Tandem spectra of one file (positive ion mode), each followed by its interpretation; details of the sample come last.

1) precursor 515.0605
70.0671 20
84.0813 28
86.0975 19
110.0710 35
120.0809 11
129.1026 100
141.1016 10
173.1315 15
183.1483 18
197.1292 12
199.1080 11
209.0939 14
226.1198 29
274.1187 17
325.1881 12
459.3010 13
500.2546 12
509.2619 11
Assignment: By mass alone: 120.0809 C8H10N+, 110.0710 C5H8N3+, 86.0975 C5H12N+, 84.0813 C5H10N+. Possible markers: 110.0710 (histidine immonium), 86.0975 (leucine or isoleucine immonium), 84.0813 (lysine or pipecolate immonium). Observed at 228 s.

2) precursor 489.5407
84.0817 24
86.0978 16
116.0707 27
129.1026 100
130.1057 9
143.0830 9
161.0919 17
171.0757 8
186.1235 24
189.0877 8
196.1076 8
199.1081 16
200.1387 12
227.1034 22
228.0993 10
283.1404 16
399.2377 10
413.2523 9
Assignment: By mass alone: 161.0919 C6H13N2O3+, 116.0707 C5H10NO2+, 86.0978 C5H12N+, 84.0817 C5H10N+. Possible markers: 86.0978 (leucine or isoleucine immonium), 84.0817 (lysine or pipecolate immonium). Observed at 228 s.

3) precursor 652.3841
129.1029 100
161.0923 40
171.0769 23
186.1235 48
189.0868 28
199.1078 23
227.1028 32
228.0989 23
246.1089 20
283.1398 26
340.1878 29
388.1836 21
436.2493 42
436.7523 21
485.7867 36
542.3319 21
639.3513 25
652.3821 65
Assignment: By mass alone: 171.0769 C7H11N2O3+, 161.0923 C6H13N2O3+. Observed at 229 s.

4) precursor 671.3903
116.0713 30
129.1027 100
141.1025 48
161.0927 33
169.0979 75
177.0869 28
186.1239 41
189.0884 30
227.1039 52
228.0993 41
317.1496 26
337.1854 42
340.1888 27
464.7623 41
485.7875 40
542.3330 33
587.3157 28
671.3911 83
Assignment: By mass alone: 161.0927 C6H13N2O3+, 116.0713 C5H10NO2+. Observed at 229 s.

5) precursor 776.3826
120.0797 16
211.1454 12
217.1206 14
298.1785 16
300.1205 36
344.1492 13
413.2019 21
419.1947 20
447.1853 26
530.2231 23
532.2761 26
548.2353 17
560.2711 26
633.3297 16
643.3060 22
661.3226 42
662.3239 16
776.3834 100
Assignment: No annotation. Observed at 229 s.

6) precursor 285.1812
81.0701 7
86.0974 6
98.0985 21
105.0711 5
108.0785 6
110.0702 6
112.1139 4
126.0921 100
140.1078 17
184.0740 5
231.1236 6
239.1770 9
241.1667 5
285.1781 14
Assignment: Likely formula C14H24N2O4 ([M+H]+, ion C14H25N2O4+). Class: Carboxylic acids and derivatives. Observed at 232 s.
Peak formulas, by exact mass: 81.0701 C6H9+ | 86.0974 C5H12N+ (loss of C9H13NO4) | 105.0711 C8H9+ (loss of C6H16N2O4) | 126.0921 C7H12NO+ (loss of C7H13NO3) | 140.1078 C8H14NO+ (loss of C6H11NO3) | 239.1770 C13H23N2O2+ (loss of CH2O2)

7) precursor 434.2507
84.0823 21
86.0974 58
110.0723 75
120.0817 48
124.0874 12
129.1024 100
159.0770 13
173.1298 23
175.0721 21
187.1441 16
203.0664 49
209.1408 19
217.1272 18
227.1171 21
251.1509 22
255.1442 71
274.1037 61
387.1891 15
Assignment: By mass alone: 159.0770 C6H11N2O3+, 124.0874 C6H10N3+, 120.0817 C8H10N+, 86.0974 C5H12N+. Possible markers: 120.0817 (phenylalanine immonium), 86.0974 (leucine or isoleucine immonium). Observed at 232 s.

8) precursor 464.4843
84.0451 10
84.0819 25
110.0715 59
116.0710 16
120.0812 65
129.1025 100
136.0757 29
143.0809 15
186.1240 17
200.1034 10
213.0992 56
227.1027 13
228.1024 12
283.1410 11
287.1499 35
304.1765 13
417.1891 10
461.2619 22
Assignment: By mass alone: 120.0812 C8H10N+, 116.0710 C5H10NO2+, 110.0715 C5H8N3+, 84.0819 C5H10N+, 84.0451 C4H6NO+. Possible markers: 120.0812 (phenylalanine immonium), 110.0715 (histidine immonium), 84.0819 (lysine or pipecolate immonium). Observed at 233 s.

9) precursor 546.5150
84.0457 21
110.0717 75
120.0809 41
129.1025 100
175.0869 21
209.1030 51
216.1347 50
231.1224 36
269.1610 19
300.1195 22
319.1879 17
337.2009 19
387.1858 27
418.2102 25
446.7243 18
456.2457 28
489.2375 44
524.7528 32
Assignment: By mass alone: 120.0809 C8H10N+, 84.0457 C4H6NO+. Possible markers: 120.0809 (phenylalanine immonium), 84.0457 (glutamate or glutamine fragment). Observed at 235 s.

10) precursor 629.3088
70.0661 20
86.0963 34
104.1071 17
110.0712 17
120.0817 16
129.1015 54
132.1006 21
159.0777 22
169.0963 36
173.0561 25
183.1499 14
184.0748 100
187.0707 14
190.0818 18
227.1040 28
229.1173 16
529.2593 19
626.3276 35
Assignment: By mass alone: 173.0561 C6H9N2O4+, 120.0817 C8H10N+, 110.0712 C5H8N3+, 104.1071 C5H14NO+, 86.0963 C5H12N+, 70.0661 C4H8N+. Possible markers: 120.0817 (phenylalanine immonium), 110.0712 (histidine immonium), 104.1071 (choline). Observed at 236 s.

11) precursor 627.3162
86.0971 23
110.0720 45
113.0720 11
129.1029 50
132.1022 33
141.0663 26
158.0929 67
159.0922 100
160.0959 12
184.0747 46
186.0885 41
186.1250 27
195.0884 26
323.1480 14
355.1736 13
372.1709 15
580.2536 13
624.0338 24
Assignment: By mass alone: 159.0922 C10H11N2+, 158.0929 C6H12N3O2+, 141.0663 C6H9N2O2+, 113.0720 C5H9N2O+, 86.0971 C5H12N+. Possible markers: 159.0922 (tryptophan immonium). Observed at 238 s.

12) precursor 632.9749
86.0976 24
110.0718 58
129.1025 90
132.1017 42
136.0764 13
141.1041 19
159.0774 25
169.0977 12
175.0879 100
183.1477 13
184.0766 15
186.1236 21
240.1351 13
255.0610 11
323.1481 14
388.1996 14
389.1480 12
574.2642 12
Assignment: By mass alone: 86.0976 C5H12N+. Possible markers: 86.0976 (leucine or isoleucine immonium). Observed at 239 s.

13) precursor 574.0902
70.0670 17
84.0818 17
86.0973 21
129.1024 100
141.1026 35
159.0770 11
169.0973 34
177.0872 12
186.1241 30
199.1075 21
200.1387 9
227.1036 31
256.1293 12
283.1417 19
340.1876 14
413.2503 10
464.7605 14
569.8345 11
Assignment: By mass alone: 159.0770 C6H11N2O3+, 86.0973 C5H12N+, 84.0818 C5H10N+. Possible markers: 86.0973 (leucine or isoleucine immonium), 84.0818 (lysine or pipecolate immonium). Observed at 240 s.

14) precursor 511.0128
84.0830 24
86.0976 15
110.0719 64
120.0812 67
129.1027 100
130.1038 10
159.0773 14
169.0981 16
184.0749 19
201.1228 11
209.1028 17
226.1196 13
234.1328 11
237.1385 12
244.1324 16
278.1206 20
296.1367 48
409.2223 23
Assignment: By mass alone: 159.0773 C6H11N2O3+, 120.0812 C8H10N+, 86.0976 C5H12N+. Possible markers: 120.0812 (phenylalanine immonium). Observed at 242 s.

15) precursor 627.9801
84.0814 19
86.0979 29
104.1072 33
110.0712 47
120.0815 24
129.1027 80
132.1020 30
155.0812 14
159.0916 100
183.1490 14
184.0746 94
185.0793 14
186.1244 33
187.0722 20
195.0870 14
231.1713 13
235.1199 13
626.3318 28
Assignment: By mass alone: 159.0916 C10H11N2+, 120.0815 C8H10N+, 110.0712 C5H8N3+, 104.1072 C5H14NO+, 84.0814 C5H10N+. Possible markers: 159.0916 (tryptophan immonium), 120.0815 (phenylalanine immonium), 110.0712 (histidine immonium). Observed at 245 s.

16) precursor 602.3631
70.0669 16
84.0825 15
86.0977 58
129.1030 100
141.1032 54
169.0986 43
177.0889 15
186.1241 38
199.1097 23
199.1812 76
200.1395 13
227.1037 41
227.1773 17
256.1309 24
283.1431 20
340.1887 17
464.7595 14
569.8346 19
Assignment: By mass alone: 141.1032 C7H13N2O+, 86.0977 C5H12N+. Possible markers: 86.0977 (leucine or isoleucine immonium). Observed at 246 s.

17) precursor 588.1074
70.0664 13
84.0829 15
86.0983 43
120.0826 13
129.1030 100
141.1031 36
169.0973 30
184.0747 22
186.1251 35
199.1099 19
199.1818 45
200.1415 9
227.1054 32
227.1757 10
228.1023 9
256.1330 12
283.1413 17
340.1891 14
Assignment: By mass alone: 141.1031 C7H13N2O+, 70.0664 C4H8N+. Observed at 248 s.

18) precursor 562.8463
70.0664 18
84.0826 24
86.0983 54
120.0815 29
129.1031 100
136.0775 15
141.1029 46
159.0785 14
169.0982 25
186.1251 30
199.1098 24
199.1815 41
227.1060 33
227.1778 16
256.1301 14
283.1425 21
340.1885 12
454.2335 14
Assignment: By mass alone: 120.0815 C8H10N+, 70.0664 C4H8N+. Possible markers: 120.0815 (phenylalanine immonium), 70.0664 (proline immonium). Observed at 249 s.

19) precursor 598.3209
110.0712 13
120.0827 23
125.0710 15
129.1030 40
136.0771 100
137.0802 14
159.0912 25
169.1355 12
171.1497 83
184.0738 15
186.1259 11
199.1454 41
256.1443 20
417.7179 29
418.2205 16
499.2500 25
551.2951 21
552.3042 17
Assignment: By mass alone: 136.0771 C8H10NO+, 110.0712 C5H8N3+. Possible markers: 136.0771 (tyrosine immonium). Observed at 253 s.

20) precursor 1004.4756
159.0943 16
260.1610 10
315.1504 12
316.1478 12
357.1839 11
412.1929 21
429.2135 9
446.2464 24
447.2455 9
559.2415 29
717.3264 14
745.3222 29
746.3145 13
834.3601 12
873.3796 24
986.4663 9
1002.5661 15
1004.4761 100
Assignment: Mass differences fit H2O to 986.4663. Observed at 255 s.

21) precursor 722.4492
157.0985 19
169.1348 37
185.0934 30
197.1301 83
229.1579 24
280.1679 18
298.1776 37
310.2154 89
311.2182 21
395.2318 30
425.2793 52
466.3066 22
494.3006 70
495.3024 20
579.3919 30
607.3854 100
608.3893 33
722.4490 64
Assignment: Likely formula C35H59N7O9 ([M+H]+, ion C35H60N7O9+). Class: Polypeptides. Observed at 256 s.
Peak formulas, by exact mass: 157.0985 C7H13N2O2+ | 169.1348 C9H17N2O+ | 185.0934 C8H13N2O3+ | 197.1301 C10H17N2O2+ | 229.1579 C14H19N3+• | 280.1679 C14H22N3O3+ | 494.3006 C24H40N5O6+ | 722.4490 precursor

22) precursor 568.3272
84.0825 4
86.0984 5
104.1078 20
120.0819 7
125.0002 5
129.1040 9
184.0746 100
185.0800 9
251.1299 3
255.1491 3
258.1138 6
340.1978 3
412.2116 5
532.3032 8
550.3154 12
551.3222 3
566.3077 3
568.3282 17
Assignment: By mass alone: 120.0819 C8H10N+, 104.1078 C5H14NO+. Possible markers: 104.1078 (choline). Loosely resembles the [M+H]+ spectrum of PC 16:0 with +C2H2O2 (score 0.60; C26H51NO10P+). Observed at 262 s.

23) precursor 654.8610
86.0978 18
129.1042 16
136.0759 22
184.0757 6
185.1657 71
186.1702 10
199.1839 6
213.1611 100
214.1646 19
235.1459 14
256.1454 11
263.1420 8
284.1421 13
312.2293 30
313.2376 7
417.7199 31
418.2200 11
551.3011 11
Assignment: By mass alone: 86.0978 C5H12N+. Observed at 264 s.

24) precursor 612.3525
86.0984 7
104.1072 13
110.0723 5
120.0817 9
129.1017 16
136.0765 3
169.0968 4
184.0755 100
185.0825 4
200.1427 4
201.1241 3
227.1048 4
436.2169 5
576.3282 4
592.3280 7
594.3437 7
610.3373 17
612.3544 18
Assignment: By mass alone: 120.0817 C8H10N+, 104.1072 C5H14NO+. Observed at 265 s.

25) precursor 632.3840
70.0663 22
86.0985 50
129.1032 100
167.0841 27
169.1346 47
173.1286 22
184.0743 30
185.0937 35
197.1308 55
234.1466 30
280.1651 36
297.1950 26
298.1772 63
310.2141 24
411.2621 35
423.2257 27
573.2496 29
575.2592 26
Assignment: By mass alone: 70.0663 C4H8N+. Possible markers: 70.0663 (proline immonium). Observed at 266 s.

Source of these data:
Source given for the study: food metagenome
Mass spectrometer: maXis
Preparation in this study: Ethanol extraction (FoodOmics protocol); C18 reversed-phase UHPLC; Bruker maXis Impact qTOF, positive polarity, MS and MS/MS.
Study design: Food and beverage samples (tea, coffee, tomato, meat, milk and yogurt) were profiled by untargeted LC-MS/MS as part of a FoodOmics class project. The design is mainly a survey of food types, with some time-course tomato samples.
Method: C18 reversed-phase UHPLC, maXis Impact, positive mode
Extract: ethanol
Material: beef
Study: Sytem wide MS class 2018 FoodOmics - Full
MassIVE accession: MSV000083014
